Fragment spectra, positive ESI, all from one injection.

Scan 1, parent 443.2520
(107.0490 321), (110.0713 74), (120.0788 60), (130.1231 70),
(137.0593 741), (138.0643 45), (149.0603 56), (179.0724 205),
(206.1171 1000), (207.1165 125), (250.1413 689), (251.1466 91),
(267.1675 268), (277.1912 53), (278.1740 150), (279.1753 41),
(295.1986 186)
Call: Likely formula C25H34N2O5 ([M+H]+, ion C25H35N2O5+). A better scan would help confirm this. (p = 0.70). RT = 3.9 min.
Possible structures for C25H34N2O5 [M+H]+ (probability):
O=C(CCc1ccc(O)cc1)NCCCN(CCCCO)C(=O)CCc1ccc(O)cc1 (in silico) (0.11)
something else (0.89)

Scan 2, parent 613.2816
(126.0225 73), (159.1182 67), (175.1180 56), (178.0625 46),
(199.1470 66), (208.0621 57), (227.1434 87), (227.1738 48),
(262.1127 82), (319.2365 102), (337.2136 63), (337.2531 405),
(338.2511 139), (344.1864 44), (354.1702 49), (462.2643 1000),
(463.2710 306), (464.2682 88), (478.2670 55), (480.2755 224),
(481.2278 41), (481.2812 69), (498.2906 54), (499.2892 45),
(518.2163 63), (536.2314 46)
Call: Peaks explained: 463.2710 C23H43O7S+, 319.2365 C19H31N2O2+, 227.1434 C16H19O+. [M+NH4]+ of C26H45NO10S2; a weak lead is 3-Sulfocholyltaurine, CC(CCC(=O)NCCS(=O)(=O)O)C1CCC2C3C(O)CC4CC(OS(=O)(=O)O)CCC4(C)C3CC(O)C12C or something close to it. Class: Steroids and steroid derivatives. (p = 0.52). RT = 4.1 min.
Possible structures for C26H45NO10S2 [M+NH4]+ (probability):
3-Sulfocholyltaurine, CC(CCC(=O)NCCS(=O)(=O)O)C1CCC2C3C(O)CC4CC(OS(=O)(=O)O)CCC4(C)C3CC(O)C12C (0.27)
CC(CCC(=O)NCCS(=O)(=O)O)C1CCC2C3C(OS(=O)(=O)O)CC4CC(O)CCC4(C)C3CC(O)C12C (0.14)
CC(CCC(=O)NCCS(=O)(=O)O)C1CCC2C3C(O)CC4CC(O)CCC4(C)C3CC(OS(=O)(=O)O)C12C (in silico) (0.03)
something else (0.56)

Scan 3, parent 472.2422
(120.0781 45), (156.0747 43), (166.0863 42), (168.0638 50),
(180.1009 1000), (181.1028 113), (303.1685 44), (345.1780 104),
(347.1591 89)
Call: Best ion formula, uncertain: C25H34N3O6+. Another ion of the same compound would help confirm this. (p = 0.80). RT = 4.4 min

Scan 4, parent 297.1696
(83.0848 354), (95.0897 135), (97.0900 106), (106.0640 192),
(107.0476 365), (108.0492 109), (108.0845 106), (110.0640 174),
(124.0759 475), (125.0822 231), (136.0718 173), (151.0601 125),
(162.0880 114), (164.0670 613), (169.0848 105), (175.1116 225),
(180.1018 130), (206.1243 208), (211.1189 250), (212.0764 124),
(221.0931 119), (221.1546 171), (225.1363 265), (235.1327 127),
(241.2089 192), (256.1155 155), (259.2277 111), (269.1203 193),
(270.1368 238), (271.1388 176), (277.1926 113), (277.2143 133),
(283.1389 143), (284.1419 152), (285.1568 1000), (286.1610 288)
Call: Small ions: 124.0759 C7H10NO+, 83.0848 C6H11+. No confident formula. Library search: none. RT = 4.6 min

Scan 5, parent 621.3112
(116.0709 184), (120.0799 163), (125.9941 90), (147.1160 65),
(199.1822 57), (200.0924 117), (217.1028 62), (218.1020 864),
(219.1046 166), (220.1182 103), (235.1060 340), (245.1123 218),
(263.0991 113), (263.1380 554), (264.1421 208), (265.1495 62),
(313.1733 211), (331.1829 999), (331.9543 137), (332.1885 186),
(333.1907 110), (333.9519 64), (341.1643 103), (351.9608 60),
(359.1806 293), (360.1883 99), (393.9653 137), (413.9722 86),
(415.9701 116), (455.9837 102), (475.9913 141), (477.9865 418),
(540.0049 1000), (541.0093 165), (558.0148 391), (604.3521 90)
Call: Small ions: 147.1160 C11H15+, 120.0799 C8H10N+, 116.0709 C5H10NO2+. Possible markers: 120.0799 (phenylalanine immonium). No confident formula. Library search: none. RT = 4.0 min

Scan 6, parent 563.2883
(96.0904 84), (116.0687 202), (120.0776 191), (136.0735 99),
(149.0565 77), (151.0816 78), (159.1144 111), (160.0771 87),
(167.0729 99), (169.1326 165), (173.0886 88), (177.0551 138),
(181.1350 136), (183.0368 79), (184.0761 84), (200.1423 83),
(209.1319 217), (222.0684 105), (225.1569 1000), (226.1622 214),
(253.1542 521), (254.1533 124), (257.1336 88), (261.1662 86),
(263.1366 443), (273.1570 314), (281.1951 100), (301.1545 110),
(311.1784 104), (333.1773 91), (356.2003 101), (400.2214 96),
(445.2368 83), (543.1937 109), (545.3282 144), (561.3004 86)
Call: Assigned ions: 311.1784 C16H27N2O2S+, 253.1542 C13H21N2O3+, 222.0684 C10H12N3OS+, 177.0551 C10H9O3+, 169.1326 C9H17N2O+, 167.0729 C6H15O3S+. Best ion formula, uncertain: C28H43N4O6S+. (p = 0.53). RT = 4.7 min

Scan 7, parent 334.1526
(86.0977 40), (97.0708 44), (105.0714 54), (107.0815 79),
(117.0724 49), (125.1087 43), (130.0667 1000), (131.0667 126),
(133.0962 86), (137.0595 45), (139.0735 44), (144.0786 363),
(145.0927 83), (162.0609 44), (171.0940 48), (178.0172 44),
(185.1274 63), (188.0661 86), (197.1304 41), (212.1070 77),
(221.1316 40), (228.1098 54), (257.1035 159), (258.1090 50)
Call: Composition C20H20N3O2+; not identified further. A better scan would help confirm this. Much of the strong signal is not assigned to this ion. RT = 4.2 min

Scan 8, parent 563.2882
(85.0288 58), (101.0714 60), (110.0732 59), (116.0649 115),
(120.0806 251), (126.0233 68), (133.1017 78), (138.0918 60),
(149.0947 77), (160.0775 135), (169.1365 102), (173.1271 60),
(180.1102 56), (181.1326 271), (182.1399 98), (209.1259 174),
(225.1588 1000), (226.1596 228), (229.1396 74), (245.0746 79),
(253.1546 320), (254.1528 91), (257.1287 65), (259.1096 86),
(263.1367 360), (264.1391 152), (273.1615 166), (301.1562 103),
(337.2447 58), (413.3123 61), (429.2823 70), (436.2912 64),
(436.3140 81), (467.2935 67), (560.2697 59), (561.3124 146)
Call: Fragment formulas: 253.1546 C13H21N2O3+, 225.1588 C12H21N2O2+, 181.1326 C10H17N2O+, 120.0806 C8H10N+. Best ion formula, uncertain: C28H43N4O6S+. (p = 0.53). RT = 4.9 min

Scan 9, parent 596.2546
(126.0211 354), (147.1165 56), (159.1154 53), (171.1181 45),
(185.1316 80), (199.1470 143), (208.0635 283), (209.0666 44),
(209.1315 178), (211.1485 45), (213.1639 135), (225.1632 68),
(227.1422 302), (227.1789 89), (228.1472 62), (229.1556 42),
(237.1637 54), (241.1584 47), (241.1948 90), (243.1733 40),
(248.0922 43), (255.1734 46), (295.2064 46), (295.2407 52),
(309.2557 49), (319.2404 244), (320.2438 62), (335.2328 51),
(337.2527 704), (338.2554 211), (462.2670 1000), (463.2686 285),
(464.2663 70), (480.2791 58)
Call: Main product ions: 337.2527 C24H33O+, 227.1422 C16H19O+, 208.0635 C7H14NO4S+, 126.0211 C2H8NO3S+. [M+H]+ of C26H45NO10S2; a weak lead is 3-Sulfocholyltaurine, CC(CCC(=O)NCCS(=O)(=O)O)C1CCC2C3C(O)CC4CC(OS(=O)(=O)O)CCC4(C)C3CC(O)C12C or something close to it. (p = 0.52). RT = 4.1 min.
Possible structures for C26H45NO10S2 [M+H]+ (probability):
3-Sulfocholyltaurine, CC(CCC(=O)NCCS(=O)(=O)O)C1CCC2C3C(O)CC4CC(OS(=O)(=O)O)CCC4(C)C3CC(O)C12C (0.40)
CC(CCC(=O)NCCS(=O)(=O)O)C1CCC2C3C(OS(=O)(=O)O)CC4CC(O)CCC4(C)C3CC(O)C12C (0.13)
CC(CCC(=O)NCCS(=O)(=O)O)C1CCC2C3C(OS(=O)(=O)O)C(O)C4CC(O)CCC4(C)C3CCC12C (0.06)
something else (0.41)

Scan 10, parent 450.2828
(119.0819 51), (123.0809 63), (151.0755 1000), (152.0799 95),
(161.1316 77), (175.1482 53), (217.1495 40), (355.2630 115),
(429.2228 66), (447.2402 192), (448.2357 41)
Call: Main product ions: 355.2630 C24H35O2+, 161.1316 C12H17+, 151.0755 C9H11O2+. Best ion formula, uncertain: C25H40NO6+. (p = 0.52). RT = 5.1 min

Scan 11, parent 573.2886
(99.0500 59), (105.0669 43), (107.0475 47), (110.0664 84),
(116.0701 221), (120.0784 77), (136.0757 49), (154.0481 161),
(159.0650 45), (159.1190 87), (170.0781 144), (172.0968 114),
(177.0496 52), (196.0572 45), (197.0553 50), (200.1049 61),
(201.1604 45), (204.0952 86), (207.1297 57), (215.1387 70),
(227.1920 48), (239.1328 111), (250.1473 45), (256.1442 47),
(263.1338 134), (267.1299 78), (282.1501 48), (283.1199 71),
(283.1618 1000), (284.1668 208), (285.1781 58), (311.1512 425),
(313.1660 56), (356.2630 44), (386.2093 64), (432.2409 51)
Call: Best ion formula, uncertain: C29H41N4O8+. A better scan would help confirm this. (p = 0.77). RT = 5.1 min

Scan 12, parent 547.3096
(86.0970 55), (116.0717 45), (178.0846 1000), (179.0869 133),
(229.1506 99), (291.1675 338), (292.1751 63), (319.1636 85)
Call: Fragment formulas: 319.1636 C17H23N2O4+, 292.1751 C13H26NO6+, 86.0970 C5H12N+. Likely formula C28H42N4O7 ([M+H]+, ion C28H43N4O7+). (p = 0.76). RT = 4.1 min

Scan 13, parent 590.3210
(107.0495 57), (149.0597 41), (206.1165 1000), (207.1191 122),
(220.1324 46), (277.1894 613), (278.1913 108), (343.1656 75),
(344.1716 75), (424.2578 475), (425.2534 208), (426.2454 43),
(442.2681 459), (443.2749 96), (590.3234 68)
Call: Peaks explained: 442.2681 C25H36N3O4+, 424.2578 C25H34N3O3+, 277.1894 C16H25N2O2+, 206.1165 C12H16NO2+. Best ion formula, uncertain: C34H44N3O6+. (p = 0.57). RT = 4.5 min.
Possible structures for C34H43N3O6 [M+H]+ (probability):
O=C(CCc1ccc(O)cc1)NCCCCN(CCCNC(=O)CCc1ccc(O)cc1)C(=O)CCc1ccc(O)cc1 (in silico) (0.14)
something else (0.86)

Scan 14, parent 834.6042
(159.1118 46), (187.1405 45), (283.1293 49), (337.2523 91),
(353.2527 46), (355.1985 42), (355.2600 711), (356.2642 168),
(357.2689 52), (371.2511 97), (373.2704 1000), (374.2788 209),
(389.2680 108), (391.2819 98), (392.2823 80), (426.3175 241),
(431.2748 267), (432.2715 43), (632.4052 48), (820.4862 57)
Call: Composition C48H84NO10+; not identified further. RT = 5.1 min

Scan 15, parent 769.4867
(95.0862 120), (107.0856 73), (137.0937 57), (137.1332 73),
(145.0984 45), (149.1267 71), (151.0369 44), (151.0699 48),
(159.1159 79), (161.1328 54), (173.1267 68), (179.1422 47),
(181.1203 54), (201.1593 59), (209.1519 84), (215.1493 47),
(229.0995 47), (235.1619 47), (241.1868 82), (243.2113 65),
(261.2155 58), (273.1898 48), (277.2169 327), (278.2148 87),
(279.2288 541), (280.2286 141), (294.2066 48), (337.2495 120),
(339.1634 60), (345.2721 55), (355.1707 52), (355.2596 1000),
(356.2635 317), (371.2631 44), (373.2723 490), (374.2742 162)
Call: Small ions: 159.1159 C12H15+, 107.0856 C8H11+, 95.0862 C7H11+. No confident formula. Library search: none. RT = 5.1 min

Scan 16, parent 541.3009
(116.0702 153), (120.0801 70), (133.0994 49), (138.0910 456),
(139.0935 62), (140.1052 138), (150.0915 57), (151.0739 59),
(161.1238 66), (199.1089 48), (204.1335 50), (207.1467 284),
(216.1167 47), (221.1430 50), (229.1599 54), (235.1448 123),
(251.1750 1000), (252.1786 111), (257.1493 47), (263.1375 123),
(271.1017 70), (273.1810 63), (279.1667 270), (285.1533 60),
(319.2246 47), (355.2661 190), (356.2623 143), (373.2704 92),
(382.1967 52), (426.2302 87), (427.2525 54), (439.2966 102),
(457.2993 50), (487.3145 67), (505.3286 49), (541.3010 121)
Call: Best ion formula, uncertain: C29H41N4O6+. A better scan would help confirm this. (p = 0.73). RT = 5.1 min

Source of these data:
Organism or sample type: Mus musculus
MS platform: maXis
Study design: Mouse fecal samples were collected longitudinally before and after antibiotic treatment, with mice gavaged with different bile acids. The design follows each mouse over time: pre-antibiotic, during treatment, and recovery.
Preparation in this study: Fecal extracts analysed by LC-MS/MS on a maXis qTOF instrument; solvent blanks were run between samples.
Material: feces
Treatment: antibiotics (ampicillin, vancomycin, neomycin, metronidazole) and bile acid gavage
Time: before antibiotics
Method: maXis qTOF, LC-MS/MS
Title: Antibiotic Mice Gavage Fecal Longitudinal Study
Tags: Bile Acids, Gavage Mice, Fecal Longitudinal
